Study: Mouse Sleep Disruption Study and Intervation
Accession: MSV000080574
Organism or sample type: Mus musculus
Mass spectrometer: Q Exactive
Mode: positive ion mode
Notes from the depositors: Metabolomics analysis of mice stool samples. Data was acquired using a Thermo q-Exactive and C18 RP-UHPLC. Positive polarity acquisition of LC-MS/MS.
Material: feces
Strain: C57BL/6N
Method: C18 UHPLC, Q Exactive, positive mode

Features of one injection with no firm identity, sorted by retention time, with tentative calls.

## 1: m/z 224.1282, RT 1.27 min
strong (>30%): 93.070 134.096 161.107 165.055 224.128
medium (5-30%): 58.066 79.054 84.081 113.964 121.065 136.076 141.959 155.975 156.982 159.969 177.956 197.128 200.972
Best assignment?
Mass differences fit C3H9N to 165.055. The ion is C12H18NO3+. This scan alone may not settle the call.

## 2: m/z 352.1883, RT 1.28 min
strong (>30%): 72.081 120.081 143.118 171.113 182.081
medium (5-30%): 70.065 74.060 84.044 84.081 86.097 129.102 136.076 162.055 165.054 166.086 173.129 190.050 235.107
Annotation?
C17H26N3O5+; most likely C17H25N3O5 as [M+H]+. No structure assigned.

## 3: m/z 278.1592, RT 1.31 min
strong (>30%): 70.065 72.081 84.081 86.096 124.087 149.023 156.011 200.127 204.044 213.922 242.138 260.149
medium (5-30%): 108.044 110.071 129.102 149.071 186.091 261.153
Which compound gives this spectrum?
Mass differences fit H2O to 260.149, 2 H2O to 242.138. Fragments: 260.149 C12H22NO5+, 242.138 C12H20NO4+, 200.127 C10H18NO3+, 149.023 C8H5O3+, 86.096 C5H12N+, 84.081 C5H10N+. C12H24NO6+; most likely C12H23NO6 as [M+H]+. No structure assigned.

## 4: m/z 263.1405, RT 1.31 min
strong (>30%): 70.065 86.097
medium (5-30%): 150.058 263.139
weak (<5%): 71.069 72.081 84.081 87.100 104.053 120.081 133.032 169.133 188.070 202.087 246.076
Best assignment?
C11H23N2O3S+; most likely C11H22N2O3S as [M+H]+. No structure assigned. Likely class: Carboxylic acids and derivatives.
Possible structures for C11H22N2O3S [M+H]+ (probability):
  Leu-met, CSCCC(NC(=O)C(N)CC(C)C)C(=O)O 17%
  H-Ile-Met-OH, CCC(C)C(N)C(=O)NC(CCSC)C(=O)O 7%
  something else 76%

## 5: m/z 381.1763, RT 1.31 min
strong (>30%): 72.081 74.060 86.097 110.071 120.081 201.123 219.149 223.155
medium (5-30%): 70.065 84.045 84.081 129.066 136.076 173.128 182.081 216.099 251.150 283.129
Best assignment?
Tentatively Asn-Thr-Phe, CC(O)C(NC(=O)C(N)CC(N)=O)C(=O)NC(Cc1ccccc1)C(=O)O or a related isomer (C17H24N4O6, [M+H]+). This scan alone may not settle the call.
Possible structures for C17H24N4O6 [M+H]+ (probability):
  Asn-Thr-Phe, CC(O)C(NC(=O)C(N)CC(N)=O)C(=O)NC(Cc1ccccc1)C(=O)O 68%
  something else 32%

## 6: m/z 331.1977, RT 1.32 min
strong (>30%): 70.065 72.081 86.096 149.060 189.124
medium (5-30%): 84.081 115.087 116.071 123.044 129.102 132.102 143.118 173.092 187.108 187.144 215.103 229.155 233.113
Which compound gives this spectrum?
C14H27N4O5+; most likely C14H26N4O5 as [M+H]+. No structure assigned. This scan alone may not settle the call.

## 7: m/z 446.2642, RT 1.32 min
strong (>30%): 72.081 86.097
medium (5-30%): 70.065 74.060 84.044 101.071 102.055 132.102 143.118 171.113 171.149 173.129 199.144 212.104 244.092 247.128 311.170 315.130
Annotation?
Fragments with one fitting formula: 86.097 C5H12N+, 84.044 C4H6NO+, 72.081 C4H10N+. Commonly read as 86.097 (leucine or isoleucine immonium), 84.044 (glutamate or glutamine fragment), though other structures fit. Formula candidates: C24H36N3O5+ 0.18. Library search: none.

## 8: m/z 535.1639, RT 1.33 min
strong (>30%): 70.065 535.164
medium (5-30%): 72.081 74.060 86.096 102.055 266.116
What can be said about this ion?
Fragments with one fitting formula: 86.096 C5H12N+, 72.081 C4H10N+, 70.065 C4H8N+. Commonly read as 86.096 (leucine or isoleucine immonium), 70.065 (proline immonium), though other structures fit. Formula: undetermined. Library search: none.

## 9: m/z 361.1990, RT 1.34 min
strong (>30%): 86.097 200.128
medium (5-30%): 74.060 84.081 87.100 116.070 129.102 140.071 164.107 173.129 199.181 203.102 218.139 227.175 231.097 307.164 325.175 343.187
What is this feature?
Mass differences fit H2O to 343.187. C16H29N2O7+; most likely C16H28N2O7 as [M+H]+. No structure assigned. Likely class: Carboxylic acids and derivatives.

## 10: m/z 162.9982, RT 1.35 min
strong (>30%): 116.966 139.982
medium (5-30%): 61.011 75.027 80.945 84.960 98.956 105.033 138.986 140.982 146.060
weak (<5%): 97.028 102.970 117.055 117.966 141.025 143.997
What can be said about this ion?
Likely inorganic or metal-containing ion.

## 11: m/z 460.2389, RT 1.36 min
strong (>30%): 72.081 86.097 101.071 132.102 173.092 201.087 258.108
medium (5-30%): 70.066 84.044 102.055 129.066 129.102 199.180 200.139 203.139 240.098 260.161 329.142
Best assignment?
C19H34N5O8+; most likely C19H33N5O8 as [M+H]+. No structure assigned.

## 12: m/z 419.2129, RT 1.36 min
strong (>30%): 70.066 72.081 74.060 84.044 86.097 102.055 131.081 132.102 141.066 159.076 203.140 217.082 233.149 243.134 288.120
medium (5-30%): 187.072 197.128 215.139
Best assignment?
Peaks explained: 86.097 C5H12N+, 74.060 C3H8NO+. C17H31N4O8+; most likely C17H30N4O8 as [M+H]+. No structure assigned.

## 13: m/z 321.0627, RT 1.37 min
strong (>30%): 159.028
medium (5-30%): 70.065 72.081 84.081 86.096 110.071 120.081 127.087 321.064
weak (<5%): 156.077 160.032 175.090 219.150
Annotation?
Main product ions: 159.028 C5H4N4NaO+, 120.081 C8H10N+, 86.096 C5H12N+, 72.081 C4H10N+. Tentatively 5'-Methylthioinosine, CSCC1OC(n2cnc3c(=O)[nH]cnc32)C(O)C1O or a related isomer (C11H14N4O4S, [M+Na]+).
Possible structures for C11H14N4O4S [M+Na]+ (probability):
  5'-Methylthioinosine, CSCC1OC(n2cnc3c(=O)[nH]cnc32)C(O)C1O 24%
  CC1(n2cnc3c(=O)[nH]cnc32)OC(CO)C(O)C1S 6%
  something else 70%

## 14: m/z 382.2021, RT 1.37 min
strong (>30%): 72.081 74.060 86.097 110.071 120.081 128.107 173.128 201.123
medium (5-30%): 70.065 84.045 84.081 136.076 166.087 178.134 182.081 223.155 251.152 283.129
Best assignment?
Fragments with one fitting formula: 120.081 C8H10N+, 74.060 C3H8NO+, 72.081 C4H10N+. Commonly read as 120.081 (phenylalanine immonium), though other structures fit. Formula: undetermined. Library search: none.

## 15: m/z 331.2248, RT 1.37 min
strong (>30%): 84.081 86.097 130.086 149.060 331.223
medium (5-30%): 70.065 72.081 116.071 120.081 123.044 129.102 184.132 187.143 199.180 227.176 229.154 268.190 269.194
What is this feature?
C16H31N2O5+; most likely C16H30N2O5 as [M+H]+. No structure assigned.

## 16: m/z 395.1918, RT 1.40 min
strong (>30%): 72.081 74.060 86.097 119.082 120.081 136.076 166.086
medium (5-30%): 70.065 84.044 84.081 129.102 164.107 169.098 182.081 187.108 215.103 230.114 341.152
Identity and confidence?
C18H27N4O6+; most likely C18H26N4O6 as [M+H]+. No structure assigned.

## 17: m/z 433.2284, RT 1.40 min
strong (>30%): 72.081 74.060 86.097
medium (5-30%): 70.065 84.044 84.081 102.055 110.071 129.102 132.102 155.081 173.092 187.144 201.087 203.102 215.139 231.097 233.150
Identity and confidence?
Main product ions: 132.102 C6H14NO2+, 86.097 C5H12N+, 74.060 C3H8NO+, 72.081 C4H10N+. C18H33N4O8+; most likely C18H32N4O8 as [M+H]+. No structure assigned. Likely class: Polypeptides.

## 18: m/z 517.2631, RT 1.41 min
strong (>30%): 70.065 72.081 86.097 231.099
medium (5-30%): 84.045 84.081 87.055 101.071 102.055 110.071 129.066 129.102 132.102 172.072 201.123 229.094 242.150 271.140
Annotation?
Tentative composition C21H37N6O9+. This spectrum alone may not be enough to confirm it.

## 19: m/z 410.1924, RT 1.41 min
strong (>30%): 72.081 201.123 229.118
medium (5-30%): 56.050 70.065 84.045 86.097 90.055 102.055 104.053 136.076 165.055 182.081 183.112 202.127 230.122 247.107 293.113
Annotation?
Peaks explained: 293.113 C14H17N2O5+, 229.118 C10H17N2O4+, 201.123 C9H17N2O3+, 182.081 C9H12NO3+, 102.055 C4H8NO2+, 72.081 C4H10N+. Tentatively Glu-Val-Tyr, CC(C)C(NC(=O)C(N)CCC(=O)O)C(=O)NC(Cc1ccc(O)cc1)C(=O)O or a related isomer (C19H27N3O7, [M+H]+).
Possible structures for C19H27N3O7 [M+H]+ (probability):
  Val-Glu-Tyr, CC(C)C(N)C(=O)NC(CCC(=O)O)C(=O)NC(Cc1ccc(O)cc1)C(=O)O 15%
  Glu-Val-Tyr, CC(C)C(NC(=O)C(N)CCC(=O)O)C(=O)NC(Cc1ccc(O)cc1)C(=O)O 9%
  something else 76%

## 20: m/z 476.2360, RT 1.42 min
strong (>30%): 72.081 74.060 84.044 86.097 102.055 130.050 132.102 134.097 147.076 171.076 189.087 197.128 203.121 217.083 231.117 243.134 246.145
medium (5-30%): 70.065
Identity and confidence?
Fragments with one fitting formula: 102.055 C4H8NO2+, 86.097 C5H12N+, 74.060 C3H8NO+. Commonly read as 86.097 (leucine or isoleucine immonium), though other structures fit. Formula: undetermined. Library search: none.

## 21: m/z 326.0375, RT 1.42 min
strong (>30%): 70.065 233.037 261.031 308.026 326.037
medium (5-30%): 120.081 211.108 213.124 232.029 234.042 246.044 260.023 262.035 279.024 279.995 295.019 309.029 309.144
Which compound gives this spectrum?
Mass differences fit H2O to 308.026, C2H6O to 279.995. Fragment formulas: 308.026 C11H10N5O2S2+, 279.995 C9H6N5O2S2+, 260.023 C10H6N5O2S+, 246.044 C10H8N5OS+, 232.029 C9H6N5OS+, 70.065 C4H8N+. [M+H]+ of C11H11N5O3S2, probably Urothion, CSc1c(C(O)CO)sc2nc3nc(N)[nH]c(=O)c3nc12. Likely class: Pteridines and derivatives.
Possible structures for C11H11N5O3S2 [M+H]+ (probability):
  Urothion, CSc1c(C(O)CO)sc2nc3nc(N)[nH]c(=O)c3nc12 76%
  something else 24%

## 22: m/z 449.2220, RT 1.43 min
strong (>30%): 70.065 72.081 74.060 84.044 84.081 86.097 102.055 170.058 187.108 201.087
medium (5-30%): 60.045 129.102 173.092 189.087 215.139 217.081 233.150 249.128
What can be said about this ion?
Fragments with one fitting formula: 86.097 C5H12N+, 72.081 C4H10N+, 70.065 C4H8N+. Commonly read as 86.097 (leucine or isoleucine immonium), 70.065 (proline immonium), though other structures fit. Formula: undetermined. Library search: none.

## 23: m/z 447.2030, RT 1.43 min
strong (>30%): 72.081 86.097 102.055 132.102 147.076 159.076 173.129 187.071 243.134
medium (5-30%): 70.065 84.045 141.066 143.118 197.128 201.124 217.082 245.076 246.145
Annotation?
Fragments with one fitting formula: 102.055 C4H8NO2+, 86.097 C5H12N+, 72.081 C4H10N+. Commonly read as 86.097 (leucine or isoleucine immonium), though other structures fit. Formula: undetermined. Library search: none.

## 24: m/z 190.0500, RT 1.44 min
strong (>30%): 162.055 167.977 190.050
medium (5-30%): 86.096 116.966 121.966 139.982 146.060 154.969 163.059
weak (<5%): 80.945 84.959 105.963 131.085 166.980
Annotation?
Mass differences fit CO to 162.055. Assigned ions: 162.055 C9H8NO2+, 146.060 C9H8NO+. [M+H]+ of C10H7NO3, probably Kynurenic acid, O=C(O)c1cc(=O)c2ccccc2[nH]1.

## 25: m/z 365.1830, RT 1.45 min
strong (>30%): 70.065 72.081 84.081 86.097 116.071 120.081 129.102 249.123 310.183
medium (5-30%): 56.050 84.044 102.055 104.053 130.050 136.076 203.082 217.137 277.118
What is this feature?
Fragments with one fitting formula: 120.081 C8H10N+, 86.097 C5H12N+, 72.081 C4H10N+. Commonly read as 120.081 (phenylalanine immonium), 86.097 (leucine or isoleucine immonium), though other structures fit. Formula: undetermined. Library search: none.
